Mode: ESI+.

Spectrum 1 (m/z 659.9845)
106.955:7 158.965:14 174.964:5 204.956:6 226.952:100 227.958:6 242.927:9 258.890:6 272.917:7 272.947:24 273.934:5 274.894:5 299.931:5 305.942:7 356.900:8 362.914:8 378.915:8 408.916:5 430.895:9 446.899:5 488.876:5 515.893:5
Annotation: Reads as inorganic or metal-containing ion. This scan alone may not settle the call. It comes off at 0.2 min.

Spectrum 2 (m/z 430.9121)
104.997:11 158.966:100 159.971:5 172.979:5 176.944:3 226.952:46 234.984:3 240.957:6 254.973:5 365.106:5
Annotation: Reads as salt cluster ion (C6O6F9Na4+). It comes off at 0.2 min.

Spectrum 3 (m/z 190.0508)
110.972:3 116.054:19 116.971:4 134.064:5[C5H12NOS+ (loss of C2O2)] 144.045:15 145.052:4 162.059:100[C6H12NO2S+ (loss of CO)] 163.057:6 164.072:4
Annotation: C7H12NO3S+; most likely C7H11NO3S as [M+H]+. No structure assigned. This scan alone may not settle the call. It comes off at 1.3 min.
Structure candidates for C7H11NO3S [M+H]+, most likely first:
  CC(NC1CCSC1=O)C(=O)O (0.09)
  CC1(C)SCC(C(=O)O)N1C=O (0.08)
  3-[formyl(methyl)amino]thiolane-3-carboxylic acid, CN(C=O)C1(C(=O)O)CCSC1 (0.04)
  3-formyl-5,5-dimethyl-1,3-thiazolidine-4-carboxylic acid, CC1(C)SCN(C=O)C1C(=O)O (0.03)
  6,6-dimethyl-5-oxothiomorpholine-3-carboxylic acid, CC1(C)SCC(C(=O)O)NC1=O (0.03)
  not listed (0.73)

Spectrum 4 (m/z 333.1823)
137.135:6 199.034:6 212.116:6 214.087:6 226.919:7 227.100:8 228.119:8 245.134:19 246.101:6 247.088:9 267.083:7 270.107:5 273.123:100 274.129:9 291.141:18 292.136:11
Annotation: Best ion formula, uncertain: C15H29N2O4S+. Another ion of the same compound would help confirm this. Much of the strong signal is not assigned to this ion. It comes off at 3.0 min.

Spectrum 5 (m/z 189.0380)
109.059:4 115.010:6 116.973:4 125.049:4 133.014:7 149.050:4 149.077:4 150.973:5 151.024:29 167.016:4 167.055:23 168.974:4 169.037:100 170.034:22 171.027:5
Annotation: Best ion formula, uncertain: C5H10NaO6+. Another ion of the same compound would help confirm this. Much of the strong signal is not assigned to this ion. It comes off at 3.1 min.

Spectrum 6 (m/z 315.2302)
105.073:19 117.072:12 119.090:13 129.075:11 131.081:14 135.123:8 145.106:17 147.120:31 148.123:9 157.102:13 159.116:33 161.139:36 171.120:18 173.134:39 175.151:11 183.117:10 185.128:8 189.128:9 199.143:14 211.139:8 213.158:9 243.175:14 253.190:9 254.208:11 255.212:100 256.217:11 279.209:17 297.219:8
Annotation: Best ion formula, uncertain: C21H31O2+. May be an in-source fragment. It comes off at 3.6 min.

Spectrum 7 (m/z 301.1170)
172.114:5 182.097:5[C13H12N+] 184.073:5 184.111:8[C13H14N+] 187.089:6 195.080:5[C14H11O+] 197.088:9 198.078:11 199.090:7 199.127:12 200.108:5[C13H14NO+] 209.107:6[C14H13N2+ (loss of C2H4O4)] 210.093:26 211.097:7 212.101:14 213.104:25 225.056:6[C14H9O3+ (loss of C2H8N2O)] 226.064:9 227.082:38[C13H11N2O2+ (loss of C3H6O2)] 227.119:73[C14H15N2O+ (loss of C2H2O3)] 228.093:13 228.121:10 237.106:5 239.081:7[C14H11N2O2+ (loss of C2H6O2)] 240.091:29 241.095:12 255.111:100[C15H15N2O2+ (loss of CH2O2)] 256.120:16
Annotation: C16H17N2O4+; most likely C16H16N2O4 as [M+H]+. No structure assigned. It comes off at 3.6 min.

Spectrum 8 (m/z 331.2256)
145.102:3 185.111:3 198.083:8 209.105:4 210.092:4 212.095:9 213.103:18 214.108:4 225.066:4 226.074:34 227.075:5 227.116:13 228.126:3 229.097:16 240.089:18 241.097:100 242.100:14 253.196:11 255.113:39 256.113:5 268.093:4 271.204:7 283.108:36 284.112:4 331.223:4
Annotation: The ion is C21H31O3+. This scan alone may not settle the call. Much of the strong signal is not assigned to this ion. It comes off at 3.7 min.

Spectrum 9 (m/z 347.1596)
147.120:8 183.117:11[C14H15+] 186.089:7 195.110:8 212.082:7 212.105:18[C14H14NO+] 224.086:6 225.075:12[C11H13O5+] 226.066:6 226.085:9[C14H12NO2+] 227.088:14 227.121:32 228.090:9 228.124:8 239.134:7 240.087:31[C11H14NO5+] 241.097:23[C14H13N2O2+] 241.141:7 242.107:7 243.175:8[C17H23O+] 255.112:100[C15H15N2O2+ (loss of C3H8O3)] 256.118:20 269.130:11[C16H17N2O2+ (loss of C2H6O3)] 269.186:8 283.103:9 289.158:6 297.119:20 311.206:8
Annotation: C18H23N2O5+; most likely C18H22N2O5 as [M+H]+. No structure assigned. This scan alone may not settle the call. It comes off at 3.8 min.

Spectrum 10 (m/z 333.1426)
172.074:5[C11H10NO+] 184.108:6 187.091:5 200.103:5 210.089:15 211.097:5[C11H15O4+] 212.105:10[C14H14NO+] 213.098:6 214.084:8[C13H12NO2+] 226.075:6 227.085:13 227.117:22[C14H15N2O+] 228.109:11 238.086:12[C15H12NO2+ (loss of C2H9NO3)] 239.075:4 240.086:23[C11H14NO5+ (loss of C6H7N)] 241.097:26[C14H13N2O2+ (loss of C3H8O3)] 243.118:7 255.111:100[C15H15N2O2+ (loss of C2H6O3)] 256.101:54 257.101:10 257.123:10 258.103:5 266.079:13[C16H12NO3+ (loss of CH9NO2)] 268.082:11 283.108:20[C16H15N2O3+ (loss of CH6O2)] 284.088:6 316.117:7[C17H18NO5+ (loss of NH3)]
Annotation: Best ion formula, uncertain: C17H21N2O5+. Another ion of the same compound would help confirm this. It comes off at 3.8 min.

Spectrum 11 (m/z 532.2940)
126.024:57 143.084:14[C11H11+] 147.119:19[C8H19S+] 159.119:21[C9H19S+] 185.136:17[C11H21S+] 197.134:17 199.146:16 208.065:56 209.134:14 211.152:17[C13H23S+] 213.162:31[C16H21+] 223.147:13[C17H19+] 225.125:16[C16H17O+] 225.163:15[C17H21+] 227.144:48 235.148:15[C18H19+] 241.159:16[C17H21O+] 253.156:19 293.225:26 307.242:18 317.227:31 335.237:92 336.239:25 351.228:25 353.249:51 460.251:100[C26H38NO4S+ (loss of H8O4)] 461.255:40 478.262:50[C26H40NO5S+ (loss of 3 H2O)]
Annotation: Tentatively CC(CCC(=O)NCCS(=O)(=O)O)C1CCC2C3C(O)CC4C(O)C(O)CCC4(C)C3CC(O)C12C or a related isomer (C26H45NO8S, [M+H]+). Class: Steroids and steroid derivatives. It comes off at 3.9 min.

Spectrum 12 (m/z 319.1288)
118.063:4 137.045:5[C4H9O5+] 144.078:5 161.059:6[C10H9O2+] 178.088:9[C10H12NO2+] 184.880:5 188.065:6 197.085:10 206.083:5 213.102:26[C13H13N2O+] 228.102:4[C14H14NO2+ (loss of C2H5NO3)] 241.050:16[C14H9O4+ (loss of C2H10N2O)] 241.097:100[C14H13N2O2+ (loss of C2H6O3)] 242.100:32 243.095:6[C10H15N2O5+ (loss of C6H4)] 244.062:4 251.003:4 257.098:7 257.134:5 269.094:11[C15H13N2O3+ (loss of CH6O2)] 271.089:5 287.102:21[C15H15N2O4+ (loss of CH4O)] 301.132:7 302.122:9 317.124:6
Annotation: Best ion formula, uncertain: C16H19N2O5+. Another ion of the same compound would help confirm this. It comes off at 4.0 min.

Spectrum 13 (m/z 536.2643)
148.006:100[C4H6NO3S+] 149.007:3 149.998:5[C5H5NNaOS+] 199.149:4 307.240:4 335.228:3 337.248:3 353.249:4 375.228:6 393.237:14 411.249:28[C24H36NaO4+] 412.253:6 462.265:7[C24H41NNaO4S+ (loss of C2H2O3)] 484.250:11 485.251:4 500.244:21 501.251:8 502.262:7 518.172:4 518.254:28[C26H41NNaO6S+ (loss of H2O)] 519.256:11 520.261:4 534.220:4 536.265:12[precursor]
Annotation: Tentatively CC(CCC(=O)NCCS(=O)(=O)O)C1CCC2C3C(O)CC4CC(O)CCC4(C)C3CC(=O)C12C or a related isomer (C26H43NO7S, [M+Na]+). Class: Steroids and steroid derivatives. It comes off at 4.0 min.

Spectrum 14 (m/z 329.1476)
182.099:8 184.095:4 196.118:4 198.084:4 199.089:9 199.125:14 210.091:22[C14H12NO+] 211.099:5 212.097:20 213.098:8 214.111:5 224.106:13[C15H14NO+] 225.109:5 226.115:4 227.119:100[C14H15N2O+] 228.120:19 238.113:4 240.091:7 241.129:6 252.099:4 253.102:4 254.107:7 255.111:34[C15H15N2O2+ (loss of C3H6O2)] 256.117:8 269.128:17[C16H17N2O2+ (loss of C2H4O2)] 270.133:4 286.131:10 301.150:6
Annotation: C18H21N2O4+; most likely C18H20N2O4 as [M+H]+. No structure assigned. It comes off at 4.3 min.
Structure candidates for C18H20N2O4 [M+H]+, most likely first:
  C=CC1=C(C)C(=O)NC1=Cc1[nH]c(C=O)c(CCC(=O)OC)c1C (0.16)
  C=CC1=C(C)C(=Cc2[nH]c(C=O)c(CCC(=O)OC)c2C)NC1=O (0.08)
  CCC1=C2CCc3c([nH]c(C=O)c3CCC(=O)OC)C=C2NC1=O (0.05)
  not listed (0.71)

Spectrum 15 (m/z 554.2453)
127.024:1[C2H7O6+] 143.091:1 148.005:1 208.067:1 256.122:1 287.121:1[C12H19N2O6+] 333.142:2 376.144:1 377.251:1 393.158:1[C26H21N2O2+] 413.265:1 462.138:1 484.246:1[C26H34N3O6+ (loss of C3H2O2)] 486.223:1[C25H32N3O7+ (loss of C4H4O)] 498.189:1[C25H28N3O8+ (loss of C4H8)] 500.213:3 501.223:1[C26H33N2O8+ (loss of C3H3N)] 502.224:1 518.120:1 518.218:3 519.224:2 524.198:1[C27H30N3O8+ (loss of C2H6)] 536.238:13[C29H34N3O7+ (loss of H2O)] 537.159:1 537.213:2 537.243:3 538.246:1 554.244:100[precursor]
Annotation: Best ion formula, uncertain: C29H36N3O8+. This scan alone may not settle the call. It comes off at 4.3 min.

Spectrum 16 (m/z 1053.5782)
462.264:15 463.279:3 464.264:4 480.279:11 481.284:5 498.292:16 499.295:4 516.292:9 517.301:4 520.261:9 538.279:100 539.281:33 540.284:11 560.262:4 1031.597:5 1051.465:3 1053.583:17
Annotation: The ion is C52H90N2NaO14S2+. Much of the strong signal is not assigned to this ion. It comes off at 4.3 min.

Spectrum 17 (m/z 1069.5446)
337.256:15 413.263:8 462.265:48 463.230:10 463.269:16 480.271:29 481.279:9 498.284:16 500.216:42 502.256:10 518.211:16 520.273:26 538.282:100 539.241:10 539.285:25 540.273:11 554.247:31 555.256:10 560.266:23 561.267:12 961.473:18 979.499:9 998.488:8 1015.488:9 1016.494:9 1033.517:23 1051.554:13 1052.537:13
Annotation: The ion is C52H90KN2O14S2+. Another ion of the same compound would help confirm this. Much of the strong signal is not assigned to this ion. It comes off at 4.3 min.

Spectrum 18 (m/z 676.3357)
126.021:9[C2H8NO3S+] 135.121:6 136.079:6[C5H14NOS+] 161.133:10[C12H17+] 187.146:7[C14H19+] 191.138:5 208.061:9[C10H10NO4+] 211.157:6 229.203:8 230.168:7 301.119:6 321.256:16[C24H33+] 327.097:8 329.187:5[C24H25O+] 330.124:8 339.266:30[C24H35O+] 340.281:8[C20H38NO3+] 354.176:12[C14H28NO9+] 382.197:7 425.169:6 464.286:100 465.290:35 466.277:10 554.263:6 560.265:20 572.235:5 615.264:6 629.245:6
Annotation: C32H54NO12S+; most likely C32H53NO12S as [M+H]+. No structure assigned. Class: Steroids and steroid derivatives. It comes off at 4.4 min.
Structure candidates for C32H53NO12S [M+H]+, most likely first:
  CC(CCC(=O)NCCS(=O)(=O)O)C1CCC2C3CCC4CC(OC5OC(C(=O)O)C(O)C(O)C5O)CCC4(C)C3CC(O)C12C (0.30)
  CC(CCC(=O)NCCS(=O)(=O)O)C1CCC2C3CC(O)C4CC(OC5OC(C(=O)O)C(O)C(O)C5O)CCC4(C)C3CCC12C (0.07)
  CC(CCC(=O)NCCS(=O)(=O)O)C1CCC2C3C(O)CC4CC(OC5OC(C(=O)O)C(O)C(O)C5O)CCC4(C)C3CCC12C (in silico) (0.06)
  not listed (0.57)

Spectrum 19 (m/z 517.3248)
126.025:48 147.117:9[C11H15+] 159.119:11[C9H19S+] 161.136:10[C9H21S+] 199.148:12[C15H19+] 201.166:22[C12H25S+] 208.063:26[C7H14NO4S+] 211.148:13[C16H19+] 213.165:12 215.178:23[C16H23+] 227.142:16[C16H19O+] 227.182:16[C14H27S+] 229.156:9 241.197:10[C15H29S+] 243.178:8[C14H27OS+] 319.248:16[C17H35O5+] 321.258:14 337.250:22 339.267:30[C24H35O+] 356.190:11[C18H30NO4S+] 368.193:10 399.324:11[C22H43N2O4+] 462.265:33 463.271:11 464.281:100[C26H42NO4S+ (loss of 2 H2O + NH3)] 465.284:33 466.278:12 502.228:32
Annotation: [M+NH4]+ of C26H45NO6S; best candidate, uncertain: Taurodeoxycholic acid, CC(CCC(=O)NCCS(=O)(=O)O)C1CCC2C3CCC4CC(O)CCC4(C)C3CC(O)C12C. It comes off at 4.8 min.
Structure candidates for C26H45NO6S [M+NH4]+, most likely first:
  Taurodeoxycholic acid, CC(CCC(=O)NCCS(=O)(=O)O)C1CCC2C3CCC4CC(O)CCC4(C)C3CC(O)C12C (0.56)
  CC(CCC(=O)NCCS(=O)(=O)O)C1CCC2C3C(O)CC4CCCCC4(C)C3CC(O)C12C (0.05)
  CC(CCC(=O)NCCS(=O)(=O)O)C1CCC2C1C(C)CC1C2C(O)CC2CC(O)CCC21C (0.04)
  not listed (0.35)

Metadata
Source given for the study: animalia
Instrument: maXis
Preparation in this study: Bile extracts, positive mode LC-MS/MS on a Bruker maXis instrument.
This injection: material: bile; method: positive mode LC-MS/MS, maXis
Data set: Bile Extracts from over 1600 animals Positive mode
